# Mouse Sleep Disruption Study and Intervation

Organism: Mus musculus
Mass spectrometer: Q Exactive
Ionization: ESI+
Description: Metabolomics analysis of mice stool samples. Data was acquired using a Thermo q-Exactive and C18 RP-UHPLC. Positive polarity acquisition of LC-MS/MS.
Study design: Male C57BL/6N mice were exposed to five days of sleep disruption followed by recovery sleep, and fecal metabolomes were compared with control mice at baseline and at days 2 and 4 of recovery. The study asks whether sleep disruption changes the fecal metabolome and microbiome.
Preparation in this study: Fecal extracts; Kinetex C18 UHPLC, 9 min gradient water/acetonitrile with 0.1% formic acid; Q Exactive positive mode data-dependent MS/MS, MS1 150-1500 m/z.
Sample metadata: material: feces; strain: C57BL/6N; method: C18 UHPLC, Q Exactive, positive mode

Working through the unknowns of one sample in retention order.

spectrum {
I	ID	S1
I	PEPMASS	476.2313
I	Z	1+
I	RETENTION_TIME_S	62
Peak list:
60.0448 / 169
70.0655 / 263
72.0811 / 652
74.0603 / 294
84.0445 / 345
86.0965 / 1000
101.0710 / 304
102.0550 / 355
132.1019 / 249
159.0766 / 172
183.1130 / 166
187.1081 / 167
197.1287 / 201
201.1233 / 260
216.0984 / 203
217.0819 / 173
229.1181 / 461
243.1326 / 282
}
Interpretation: Tentative composition C19H34N5O9+.
Annotated peaks: 60.0448 C2H6NO+; 70.0655 C4H8N+; 72.0811 C4H10N+; 74.0603 C3H8NO+; 84.0445 C4H6NO+; 86.0965 C5H12N+; 101.0710 C4H9N2O+; 102.0550 C4H8NO2+; 132.1019 C6H14NO2+; 159.0766 C6H11N2O3+; 183.1130 C9H15N2O2+; 187.1081 C8H15N2O3+; 197.1287 C10H17N2O2+; 201.1233 C9H17N2O3+; 216.0984 C8H14N3O4+; 217.0819 C8H13N2O5+; 229.1181 C10H17N2O4+

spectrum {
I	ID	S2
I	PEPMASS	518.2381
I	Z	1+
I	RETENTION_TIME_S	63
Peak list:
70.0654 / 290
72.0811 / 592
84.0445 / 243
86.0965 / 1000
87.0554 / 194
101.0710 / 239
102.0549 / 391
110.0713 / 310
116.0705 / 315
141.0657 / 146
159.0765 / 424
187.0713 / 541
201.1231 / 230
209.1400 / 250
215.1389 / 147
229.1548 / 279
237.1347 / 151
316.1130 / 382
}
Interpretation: Fragments with one fitting formula: 141.0657 C6H9N2O2+, 116.0705 C5H10NO2+, 102.0549 C4H8NO2+, 101.0710 C4H9N2O+, 87.0554 C3H7N2O+, 86.0965 C5H12N+, 84.0445 C4H6NO+, 72.0811 C4H10N+, 70.0654 C4H8N+. Commonly read as 86.0965 (leucine or isoleucine immonium), 84.0445 (glutamate or glutamine fragment), 70.0654 (proline immonium), though other structures fit.

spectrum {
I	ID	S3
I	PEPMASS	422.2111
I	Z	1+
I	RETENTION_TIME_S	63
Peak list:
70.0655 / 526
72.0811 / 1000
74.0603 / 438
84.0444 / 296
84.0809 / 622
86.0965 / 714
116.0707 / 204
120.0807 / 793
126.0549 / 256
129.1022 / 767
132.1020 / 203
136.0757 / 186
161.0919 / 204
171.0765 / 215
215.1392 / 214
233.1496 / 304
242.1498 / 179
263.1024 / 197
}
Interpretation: Losses from the precursor: C6H12O6 to 242.1498. Fragments with one fitting formula: 161.0919 C6H13N2O3+, 116.0707 C5H10NO2+, 86.0965 C5H12N+, 84.0809 C5H10N+, 84.0444 C4H6NO+, 74.0603 C3H8NO+, 72.0811 C4H10N+, 70.0655 C4H8N+. Commonly read as 86.0965 (leucine or isoleucine immonium), 84.0809 (lysine or pipecolate immonium), 84.0444 (glutamate or glutamine fragment), though other structures fit.

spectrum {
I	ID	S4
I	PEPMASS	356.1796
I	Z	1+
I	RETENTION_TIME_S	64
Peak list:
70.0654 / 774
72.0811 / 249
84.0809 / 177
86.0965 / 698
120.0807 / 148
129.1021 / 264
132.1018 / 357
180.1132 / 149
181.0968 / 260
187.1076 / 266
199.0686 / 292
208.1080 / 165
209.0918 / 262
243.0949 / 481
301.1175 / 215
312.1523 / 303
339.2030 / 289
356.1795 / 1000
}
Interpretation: Tentative composition C16H26N3O6+. This ion alone may not settle the call.
Annotated peaks: 70.0654 C4H8N+; 72.0811 C4H10N+; 84.0809 C5H10N+; 86.0965 C5H12N+; 132.1018 C6H14NO2+; 180.1132 C9H14N3O+ loss of C7H12O5; 181.0968 C9H13N2O2+ loss of C7H13NO4; 187.1076 C8H15N2O3+ loss of C8H11NO3; 208.1080 C10H14N3O2+ loss of C6H12O4; 209.0918 C10H13N2O3+ loss of C6H13NO3; 356.1795 C16H26N3O6+ precursor

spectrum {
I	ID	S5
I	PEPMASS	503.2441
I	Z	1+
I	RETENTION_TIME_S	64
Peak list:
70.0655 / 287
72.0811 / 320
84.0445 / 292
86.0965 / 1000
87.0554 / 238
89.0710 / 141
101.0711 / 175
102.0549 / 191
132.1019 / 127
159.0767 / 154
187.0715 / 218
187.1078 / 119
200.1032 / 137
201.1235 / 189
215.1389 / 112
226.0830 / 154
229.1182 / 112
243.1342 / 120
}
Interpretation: C20H35N6O9+; most likely C20H34N6O9 as [M+H]+. No structure assigned. A better scan would help confirm this.
Annotated peaks: 70.0655 C4H8N+; 72.0811 C4H10N+; 84.0445 C4H6NO+; 86.0965 C5H12N+; 87.0554 C3H7N2O+; 89.0710 C3H9N2O+; 101.0711 C4H9N2O+; 102.0549 C4H8NO2+; 132.1019 C6H14NO2+; 159.0767 C6H11N2O3+; 187.1078 C8H15N2O3+; 200.1032 C8H14N3O3+; 201.1235 C9H17N2O3+; 215.1389 C10H19N2O3+; 226.0830 C9H12N3O4+

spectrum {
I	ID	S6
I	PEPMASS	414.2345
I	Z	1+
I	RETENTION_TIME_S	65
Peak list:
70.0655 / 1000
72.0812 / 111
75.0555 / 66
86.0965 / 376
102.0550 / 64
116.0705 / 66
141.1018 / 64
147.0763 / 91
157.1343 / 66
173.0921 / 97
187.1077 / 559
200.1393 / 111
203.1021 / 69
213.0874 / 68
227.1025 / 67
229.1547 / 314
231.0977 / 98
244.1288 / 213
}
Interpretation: Tentative composition C18H32N5O6+.
Annotated peaks: 70.0655 C4H8N+; 72.0812 C4H10N+; 75.0555 C2H7N2O+; 86.0965 C5H12N+; 102.0550 C4H8NO2+; 116.0705 C5H10NO2+; 141.1018 C7H13N2O+; 147.0763 C5H11N2O3+; 157.1343 C8H17N2O+; 173.0921 C7H13N2O3+; 187.1077 C8H15N2O3+; 200.1393 C9H18N3O2+; 203.1021 C8H15N2O4+; 213.0874 C9H13N2O4+; 227.1025 C10H15N2O4+ loss of C8H17N3O2; 229.1547 C11H21N2O3+ loss of C7H11N3O3; 231.0977 C9H15N2O5+ loss of C9H17N3O; 244.1288 C10H18N3O4+ loss of C8H14N2O2

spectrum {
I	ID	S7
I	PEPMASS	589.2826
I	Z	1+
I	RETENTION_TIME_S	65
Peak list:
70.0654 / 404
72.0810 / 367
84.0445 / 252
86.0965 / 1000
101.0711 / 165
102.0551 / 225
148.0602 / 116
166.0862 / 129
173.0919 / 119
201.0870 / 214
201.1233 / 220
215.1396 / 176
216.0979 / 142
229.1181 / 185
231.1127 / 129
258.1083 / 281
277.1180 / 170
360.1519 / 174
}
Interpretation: Fragments with one fitting formula: 102.0551 C4H8NO2+, 101.0711 C4H9N2O+, 86.0965 C5H12N+, 84.0445 C4H6NO+, 72.0810 C4H10N+, 70.0654 C4H8N+. Commonly read as 86.0965 (leucine or isoleucine immonium), 84.0445 (glutamate or glutamine fragment), 70.0654 (proline immonium), though other structures fit.

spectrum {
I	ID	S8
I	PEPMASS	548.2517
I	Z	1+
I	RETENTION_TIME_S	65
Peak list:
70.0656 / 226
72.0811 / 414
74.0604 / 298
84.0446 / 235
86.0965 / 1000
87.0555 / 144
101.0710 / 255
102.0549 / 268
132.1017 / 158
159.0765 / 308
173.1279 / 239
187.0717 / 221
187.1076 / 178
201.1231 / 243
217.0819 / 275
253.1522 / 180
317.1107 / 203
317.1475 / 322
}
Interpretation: Tentative composition C22H38N5O11+. A better scan would help confirm this.
Annotated peaks: 70.0656 C4H8N+; 72.0811 C4H10N+; 74.0604 C3H8NO+; 84.0446 C4H6NO+; 86.0965 C5H12N+; 87.0555 C3H7N2O+; 101.0710 C4H9N2O+; 102.0549 C4H8NO2+; 132.1017 C6H14NO2+; 159.0765 C6H11N2O3+; 173.1279 C8H17N2O2+; 187.0717 C7H11N2O4+; 187.1076 C8H15N2O3+; 201.1231 C9H17N2O3+; 217.0819 C8H13N2O5+

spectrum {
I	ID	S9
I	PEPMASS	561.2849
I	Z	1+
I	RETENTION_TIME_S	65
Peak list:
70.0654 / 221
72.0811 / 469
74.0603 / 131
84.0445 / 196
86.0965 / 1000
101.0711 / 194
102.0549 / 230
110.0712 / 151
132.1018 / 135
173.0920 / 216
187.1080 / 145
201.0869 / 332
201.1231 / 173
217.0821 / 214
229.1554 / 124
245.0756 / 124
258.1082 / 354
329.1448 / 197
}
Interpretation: Fragments with one fitting formula: 102.0549 C4H8NO2+, 101.0711 C4H9N2O+, 86.0965 C5H12N+, 84.0445 C4H6NO+, 74.0603 C3H8NO+, 72.0811 C4H10N+, 70.0654 C4H8N+. Commonly read as 86.0965 (leucine or isoleucine immonium), 84.0445 (glutamate or glutamine fragment), 70.0654 (proline immonium), though other structures fit.

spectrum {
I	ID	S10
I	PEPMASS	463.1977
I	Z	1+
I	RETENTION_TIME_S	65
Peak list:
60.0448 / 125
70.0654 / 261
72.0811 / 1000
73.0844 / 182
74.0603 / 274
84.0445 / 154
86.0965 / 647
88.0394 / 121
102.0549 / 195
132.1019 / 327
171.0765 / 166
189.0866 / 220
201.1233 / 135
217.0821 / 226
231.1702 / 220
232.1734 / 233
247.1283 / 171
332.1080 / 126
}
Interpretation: Fragments with one fitting formula: 102.0549 C4H8NO2+, 88.0394 C3H6NO2+, 86.0965 C5H12N+, 84.0445 C4H6NO+, 74.0603 C3H8NO+, 72.0811 C4H10N+, 70.0654 C4H8N+, 60.0448 C2H6NO+. Commonly read as 86.0965 (leucine or isoleucine immonium), 84.0445 (glutamate or glutamine fragment), 70.0654 (proline immonium), though other structures fit.

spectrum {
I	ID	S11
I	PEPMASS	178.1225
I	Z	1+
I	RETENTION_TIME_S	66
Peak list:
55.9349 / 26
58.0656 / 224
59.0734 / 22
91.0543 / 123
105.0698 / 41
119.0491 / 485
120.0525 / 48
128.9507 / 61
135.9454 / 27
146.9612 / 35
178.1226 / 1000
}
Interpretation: Likely trimethyl(phenacyl)azanium, C[N+](C)(C)CC(=O)c1ccccc1 (C11H16NO, [M]+).
Ranked candidates for C11H16NO [M]+: 75% trimethyl(phenacyl)azanium, C[N+](C)(C)CC(=O)c1ccccc1; 25% other
Annotated peaks: 58.0656 C3H8N+ dimethyliminium; 91.0543 C7H7+ loss of C4H9NO; 105.0698 C8H9+ loss of C3H7NO; 119.0491 C8H7O+ (piece *CC(=O)c1ccccc1); 178.1226 C11H16NO+ precursor

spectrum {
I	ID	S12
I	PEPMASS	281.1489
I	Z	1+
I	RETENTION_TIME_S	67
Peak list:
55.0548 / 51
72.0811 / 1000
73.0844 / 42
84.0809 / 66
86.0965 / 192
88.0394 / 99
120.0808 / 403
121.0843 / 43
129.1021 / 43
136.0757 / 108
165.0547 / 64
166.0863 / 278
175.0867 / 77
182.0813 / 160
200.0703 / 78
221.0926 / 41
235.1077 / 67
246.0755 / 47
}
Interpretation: Likely Val-Tyr, CC(C)C(N)C(=O)NC(Cc1ccc(O)cc1)C(=O)O or a close isomer (C14H20N2O4, [M+H]+).
Ranked candidates for C14H20N2O4 [M+H]+: 43% Val-Tyr, CC(C)C(N)C(=O)NC(Cc1ccc(O)cc1)C(=O)O; 57% other
Annotated peaks: 55.0548 C4H7+; 72.0811 C4H10N+; 84.0809 C5H10N+ loss of C9H11NO4; 86.0965 C5H12N+ loss of C9H9NO4; 88.0394 C3H6NO2+ loss of C11H15NO2; 136.0757 C8H10NO+ loss of C6H11NO3; 165.0547 C9H9O3+ loss of C5H12N2O; 166.0863 C9H12NO2+ loss of C5H9NO2; 175.0867 C10H11N2O+ loss of C4H10O3; 182.0813 C9H12NO3+ loss of C5H9NO; 200.0703 C12H10NO2+ loss of C2H11NO2; 221.0926 C11H13N2O3+ loss of C3H8O; 235.1077 C12H15N2O3+ loss of C2H6O

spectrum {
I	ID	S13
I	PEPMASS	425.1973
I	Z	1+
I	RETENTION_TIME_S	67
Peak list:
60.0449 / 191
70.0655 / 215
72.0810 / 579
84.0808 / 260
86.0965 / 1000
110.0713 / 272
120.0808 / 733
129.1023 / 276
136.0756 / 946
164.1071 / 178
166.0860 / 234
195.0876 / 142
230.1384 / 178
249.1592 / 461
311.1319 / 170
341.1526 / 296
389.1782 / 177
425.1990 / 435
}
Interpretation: Tentative composition C17H30N4NaO7+. This ion alone may not settle the call.
Annotated peaks: 60.0449 C2H6NO+; 70.0655 C4H8N+; 72.0810 C4H10N+; 84.0808 C5H10N+; 86.0965 C5H12N+; 110.0713 C5H8N3+; 136.0756 C8H10NO+; 164.1071 C10H14NO+; 166.0860 C9H12NO2+; 195.0876 C8H11N4O2+; 230.1384 C11H20NO4+ loss of C6H10N3NaO3; 249.1592 C14H21N2O2+ loss of C3H9N2NaO5; 311.1319 C11H20N4NaO5+ loss of C6H10O2; 425.1990 C17H30N4NaO7+ precursor

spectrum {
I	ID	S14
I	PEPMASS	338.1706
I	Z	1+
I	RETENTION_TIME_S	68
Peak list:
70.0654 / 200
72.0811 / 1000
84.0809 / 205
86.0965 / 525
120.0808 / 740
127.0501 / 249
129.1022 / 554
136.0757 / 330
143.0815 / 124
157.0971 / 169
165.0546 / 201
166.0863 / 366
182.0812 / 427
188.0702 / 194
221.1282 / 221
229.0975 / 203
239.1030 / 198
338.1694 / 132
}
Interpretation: [M+H]+ of C16H23N3O5; a weak lead is Val-Gly-Tyr, CC(C)C(N)C(=O)NCC(=O)NC(Cc1ccc(O)cc1)C(=O)O or something close to it.
Ranked candidates for C16H23N3O5 [M+H]+: 34% Val-Gly-Tyr, CC(C)C(N)C(=O)NCC(=O)NC(Cc1ccc(O)cc1)C(=O)O; 8% Gly-Val-Tyr, CC(C)C(NC(=O)CN)C(=O)NC(Cc1ccc(O)cc1)C(=O)O; 58% other
Annotated peaks: 70.0654 C4H8N+; 72.0811 C4H10N+; 84.0809 C5H10N+; 86.0965 C5H12N+; 127.0501 C5H7N2O2+; 136.0757 C8H10NO+; 143.0815 C6H11N2O2+ loss of C10H13NO3; 157.0971 C7H13N2O2+ loss of C9H11NO3; 165.0546 C9H9O3+ loss of C7H15N3O2; 166.0863 C9H12NO2+ loss of C7H12N2O3; 182.0812 C9H12NO3+ loss of C7H12N2O2; 188.0702 C11H10NO2+ loss of C5H14N2O3; 221.1282 C12H17N2O2+ loss of C4H7NO3; 229.0975 C13H13N2O2+ loss of C3H11NO3; 239.1030 C11H15N2O4+ loss of C5H9NO; 338.1694 C16H24N3O5+ precursor

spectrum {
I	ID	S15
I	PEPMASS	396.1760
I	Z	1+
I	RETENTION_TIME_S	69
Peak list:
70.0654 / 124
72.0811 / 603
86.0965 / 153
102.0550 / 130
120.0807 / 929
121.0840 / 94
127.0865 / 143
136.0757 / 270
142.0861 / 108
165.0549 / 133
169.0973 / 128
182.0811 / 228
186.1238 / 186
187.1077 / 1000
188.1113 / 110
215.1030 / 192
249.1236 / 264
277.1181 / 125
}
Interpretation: [M+H]+ of C18H25N3O7; a weak lead is Asp-Val-Tyr, CC(C)C(NC(=O)C(N)CC(=O)O)C(=O)NC(Cc1ccc(O)cc1)C(=O)O or something close to it.
Ranked candidates for C18H25N3O7 [M+H]+: 58% Asp-Val-Tyr, CC(C)C(NC(=O)C(N)CC(=O)O)C(=O)NC(Cc1ccc(O)cc1)C(=O)O; 6% Val-Asp-Tyr, CC(C)C(N)C(=O)NC(CC(=O)O)C(=O)NC(Cc1ccc(O)cc1)C(=O)O; 36% other
Annotated peaks: 70.0654 C4H8N+; 72.0811 C4H10N+; 86.0965 C5H12N+; 102.0550 C4H8NO2+; 127.0865 C6H11N2O+; 136.0757 C8H10NO+; 142.0861 C7H12NO2+; 165.0549 C9H9O3+; 169.0973 C8H13N2O2+; 182.0811 C9H12NO3+; 186.1238 C8H16N3O2+; 187.1077 C8H15N2O3+; 215.1030 C9H15N2O4+ loss of C9H11NO3; 249.1236 C13H17N2O3+ loss of C5H9NO4; 277.1181 C14H17N2O4+ loss of C4H9NO3
